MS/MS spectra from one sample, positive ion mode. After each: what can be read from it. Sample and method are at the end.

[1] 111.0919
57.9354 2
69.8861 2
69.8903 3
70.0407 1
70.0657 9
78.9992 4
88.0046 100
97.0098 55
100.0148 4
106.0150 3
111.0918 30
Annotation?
Ion formula C6H11N2+; adduct and structure open. This scan alone may not settle the call. Much of the strong signal is not assigned to this ion. Retention 8.8 min.

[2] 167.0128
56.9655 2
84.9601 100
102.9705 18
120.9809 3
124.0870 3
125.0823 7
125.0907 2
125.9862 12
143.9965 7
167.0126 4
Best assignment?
Likely inorganic or metal-containing ion. Retention 8.8 min.

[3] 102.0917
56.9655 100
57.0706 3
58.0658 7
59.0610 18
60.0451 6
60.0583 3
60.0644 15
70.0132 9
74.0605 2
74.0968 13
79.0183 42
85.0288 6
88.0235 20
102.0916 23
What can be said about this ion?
Ion formula C5H12NO+; adduct and structure open. Possibly formed in the source. Much of the strong signal is not assigned to this ion. Retention 8.8 min.

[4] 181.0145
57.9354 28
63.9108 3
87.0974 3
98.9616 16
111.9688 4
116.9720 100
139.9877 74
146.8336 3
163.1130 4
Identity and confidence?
Likely inorganic or metal-containing ion. Retention 8.8 min.

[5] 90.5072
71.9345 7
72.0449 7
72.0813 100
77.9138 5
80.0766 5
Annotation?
Unknown. Retention 8.9 min.

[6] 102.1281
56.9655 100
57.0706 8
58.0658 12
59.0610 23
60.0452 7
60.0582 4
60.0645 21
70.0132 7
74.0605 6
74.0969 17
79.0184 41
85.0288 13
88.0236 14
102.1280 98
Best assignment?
Best ion formula, uncertain: C6H16N+. Much of the strong signal is not assigned to this ion. Retention 8.9 min.

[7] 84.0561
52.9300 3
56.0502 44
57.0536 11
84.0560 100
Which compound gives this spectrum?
Best ion formula, uncertain: C3H6N3+. This scan alone may not settle the call. Retention 8.9 min.

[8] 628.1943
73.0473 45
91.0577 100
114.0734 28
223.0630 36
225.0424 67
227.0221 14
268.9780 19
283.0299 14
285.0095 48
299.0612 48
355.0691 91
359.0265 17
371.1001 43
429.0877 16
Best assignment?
Likely siloxane background ion. Retention 8.9 min.

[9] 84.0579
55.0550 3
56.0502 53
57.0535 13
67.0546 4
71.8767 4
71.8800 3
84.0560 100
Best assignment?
C3H6N3+; most likely C3H5N3 as [M+H]+. No structure assigned. Retention 9.0 min.

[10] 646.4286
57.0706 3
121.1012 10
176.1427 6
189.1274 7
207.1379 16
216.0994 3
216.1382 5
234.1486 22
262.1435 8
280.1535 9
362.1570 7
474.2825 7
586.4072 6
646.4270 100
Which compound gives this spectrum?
Best ion formula, uncertain: C35H61NNaO8+. This scan alone may not settle the call. Retention 9.0 min.
Peak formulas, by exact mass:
- 646.4270 C35H61NNaO8+ precursor
- 586.4072 C33H57NNaO6+
- 474.2825 C25H41NNaO6+
- 362.1570 C17H25NNaO6+
- 280.1535 C13H23NNaO4+
- 262.1435 C15H20NO3+
- 234.1486 C14H20NO2+
- 216.1382 C14H18NO+
- 216.0994 C11H15NNaO2+
- 207.1379 C13H19O2+
- 189.1274 C13H17O+
- 121.1012 C9H13+
- 57.0706 C4H9+

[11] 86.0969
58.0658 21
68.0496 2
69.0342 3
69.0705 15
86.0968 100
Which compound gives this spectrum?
C5H12N+; most likely C5H11N as [M+H]+. No structure assigned. Retention 9.0 min.
Candidates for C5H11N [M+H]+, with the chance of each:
- Piperidine, C1CCNCC1, p=40%
- 3-methylbutan-1-imine, CC(C)CC=N, p=10%
- 2-methylbutan-1-imine, CCC(C)C=N, p=4%
- none of these, p=46%
Peak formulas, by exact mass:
- 86.0968 C5H12N+ precursor
- 69.0705 C5H9+
- 58.0658 C3H8N+

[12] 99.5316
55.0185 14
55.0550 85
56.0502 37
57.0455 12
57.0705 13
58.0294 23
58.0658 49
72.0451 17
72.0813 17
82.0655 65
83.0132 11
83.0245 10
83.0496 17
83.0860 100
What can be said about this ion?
No confident match or formula. Retention 9.0 min.

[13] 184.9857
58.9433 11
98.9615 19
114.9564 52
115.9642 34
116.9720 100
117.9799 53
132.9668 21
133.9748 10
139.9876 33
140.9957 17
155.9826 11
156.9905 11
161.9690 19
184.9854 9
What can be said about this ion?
Likely inorganic or metal-containing ion. Retention 9.0 min.

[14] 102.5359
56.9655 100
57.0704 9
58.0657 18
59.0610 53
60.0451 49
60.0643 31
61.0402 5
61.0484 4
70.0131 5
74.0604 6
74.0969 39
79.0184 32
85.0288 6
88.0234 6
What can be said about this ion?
Unknown. Retention 9.0 min.

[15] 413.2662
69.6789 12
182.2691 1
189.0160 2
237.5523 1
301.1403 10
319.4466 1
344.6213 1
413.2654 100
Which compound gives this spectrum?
Ion formula C24H38NaO4+; adduct and structure open. Likely class: Benzene and substituted derivatives. This scan alone may not settle the call. Retention 9.1 min.
Peak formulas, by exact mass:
- 413.2654 C24H38NaO4+ precursor
- 301.1403 C16H22NaO4+
- 189.0160 C8H6NaO4+

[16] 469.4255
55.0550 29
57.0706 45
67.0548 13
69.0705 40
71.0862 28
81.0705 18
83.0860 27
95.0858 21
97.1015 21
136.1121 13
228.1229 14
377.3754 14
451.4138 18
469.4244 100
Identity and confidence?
Probably MG 26:1, C29H56O4, as [M+H]+. Retention 9.1 min.
Peak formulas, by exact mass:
- 469.4244 C29H57O4+ precursor
- 451.4138 C29H55O3+
- 97.1015 C7H13+
- 95.0858 C7H11+
- 83.0860 C6H11+
- 81.0705 C6H9+
- 71.0862 C5H11+
- 69.0705 C5H9+
- 67.0548 C5H7+
- 57.0706 C4H9+
- 55.0550 C4H7+

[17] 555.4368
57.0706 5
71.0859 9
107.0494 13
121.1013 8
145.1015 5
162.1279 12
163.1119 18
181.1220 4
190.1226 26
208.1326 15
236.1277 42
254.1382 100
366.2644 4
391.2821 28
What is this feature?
Ranked ion formulas (unconfirmed): C31H59N2O6+, score 0.72. The first would be C31H55NO6 as [M+NH4]+. If C31H59N2O6+: peaks explained: 391.2821 C19H39N2O6+, 366.2644 C21H36NO4+, 254.1382 C13H20NO4+, 236.1277 C13H18NO3+, 190.1226 C12H16NO+, 163.1119 C11H15O+, 162.1279 C11H16N+, 145.1015 C11H13+, 121.1013 C9H13+, 107.0494 C7H7O+, 71.0859 C5H11+, 57.0706 C4H9+. Retention 9.1 min.

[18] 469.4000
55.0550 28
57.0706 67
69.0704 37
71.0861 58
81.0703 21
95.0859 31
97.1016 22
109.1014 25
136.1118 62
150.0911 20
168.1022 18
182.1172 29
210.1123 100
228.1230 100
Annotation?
Best ion formula, uncertain: C27H53N2O4+. Retention 9.2 min.
Peak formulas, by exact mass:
- 228.1230 C11H18NO4+
- 210.1123 C11H16NO3+
- 182.1172 C10H16NO2+
- 168.1022 C9H14NO2+
- 150.0911 C9H12NO+
- 136.1118 C9H14N+
- 109.1014 C8H13+
- 97.1016 C7H13+
- 95.0859 C7H11+
- 81.0703 C6H9+
- 71.0861 C5H11+
- 69.0704 C5H9+
- 57.0706 C4H9+
- 55.0550 C4H7+

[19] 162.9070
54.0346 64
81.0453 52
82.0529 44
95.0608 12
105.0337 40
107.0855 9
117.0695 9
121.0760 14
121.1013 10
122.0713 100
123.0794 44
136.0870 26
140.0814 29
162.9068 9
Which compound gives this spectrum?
Unknown. Retention 9.2 min.

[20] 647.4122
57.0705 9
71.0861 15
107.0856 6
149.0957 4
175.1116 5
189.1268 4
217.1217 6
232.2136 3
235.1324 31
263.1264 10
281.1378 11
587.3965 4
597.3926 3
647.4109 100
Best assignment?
Best ion formula, uncertain: C35H60NaO9+. This scan alone may not settle the call. Retention 9.2 min.
Peak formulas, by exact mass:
- 647.4109 C35H60NaO9+ precursor
- 587.3965 C35H55O7+
- 263.1264 C13H20NaO4+
- 235.1324 C14H19O3+
- 217.1217 C14H17O2+
- 189.1268 C13H17O+
- 175.1116 C12H15O+
- 149.0957 C10H13O+
- 107.0856 C8H11+
- 71.0861 C5H11+
- 57.0705 C4H9+

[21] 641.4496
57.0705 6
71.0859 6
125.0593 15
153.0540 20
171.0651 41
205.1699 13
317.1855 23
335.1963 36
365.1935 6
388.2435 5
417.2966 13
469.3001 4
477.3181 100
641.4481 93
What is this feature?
Low-mass fragments fit 71.0859 C5H11+, 57.0705 C4H9+. Retention 9.2 min.

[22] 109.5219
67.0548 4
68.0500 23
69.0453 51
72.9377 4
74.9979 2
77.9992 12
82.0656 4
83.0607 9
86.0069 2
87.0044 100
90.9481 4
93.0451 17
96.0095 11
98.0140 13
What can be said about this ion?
Unknown. Retention 9.2 min.

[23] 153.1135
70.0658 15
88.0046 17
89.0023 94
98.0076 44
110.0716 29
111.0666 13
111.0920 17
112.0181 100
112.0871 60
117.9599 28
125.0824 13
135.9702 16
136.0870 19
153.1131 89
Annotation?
Best ion formula, uncertain: C7H13N4+. Retention 9.2 min.

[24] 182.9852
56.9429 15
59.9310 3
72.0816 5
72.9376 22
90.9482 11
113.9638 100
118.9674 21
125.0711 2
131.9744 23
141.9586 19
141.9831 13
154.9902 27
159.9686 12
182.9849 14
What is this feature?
Likely inorganic or metal-containing ion. Retention 9.3 min.

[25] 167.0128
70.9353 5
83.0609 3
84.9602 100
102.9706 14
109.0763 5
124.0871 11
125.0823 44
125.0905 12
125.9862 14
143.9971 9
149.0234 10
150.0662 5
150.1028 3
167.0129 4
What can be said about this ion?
Likely inorganic or metal-containing ion. This scan alone may not settle the call. Retention 9.3 min.

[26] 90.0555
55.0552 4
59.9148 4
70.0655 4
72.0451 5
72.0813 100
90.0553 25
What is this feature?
Ion formula C3H8NO2+; adduct and structure open. Much of the strong signal is not assigned to this ion. Retention 9.3 min.

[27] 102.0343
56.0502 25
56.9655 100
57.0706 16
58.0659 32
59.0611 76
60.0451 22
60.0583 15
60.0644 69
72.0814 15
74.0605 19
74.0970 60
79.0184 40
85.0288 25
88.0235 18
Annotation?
Unassigned. Retention 9.3 min.

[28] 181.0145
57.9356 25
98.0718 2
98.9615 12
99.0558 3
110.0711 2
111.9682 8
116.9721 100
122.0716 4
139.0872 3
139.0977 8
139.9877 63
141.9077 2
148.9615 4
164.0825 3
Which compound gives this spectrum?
Likely inorganic or metal-containing ion. Retention 9.3 min.

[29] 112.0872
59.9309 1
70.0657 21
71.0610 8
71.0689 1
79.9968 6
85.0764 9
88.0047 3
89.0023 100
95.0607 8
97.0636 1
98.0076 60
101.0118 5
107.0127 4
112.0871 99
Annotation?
C5H10N3+; most likely C5H9N3 as [M+H]+. No structure assigned. Retention 9.3 min.

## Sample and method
Acquired on: Q Exactive Plus
Preparation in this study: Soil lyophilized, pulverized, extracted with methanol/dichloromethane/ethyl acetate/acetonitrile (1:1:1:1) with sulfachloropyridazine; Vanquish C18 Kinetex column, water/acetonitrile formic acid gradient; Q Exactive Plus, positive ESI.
Material: backyard soil
Method: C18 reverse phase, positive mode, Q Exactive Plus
State: OK
Setting: city
Extract: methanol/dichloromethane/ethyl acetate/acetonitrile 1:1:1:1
Data set: Universtiy of Oklahoma USA soils 2019
Repository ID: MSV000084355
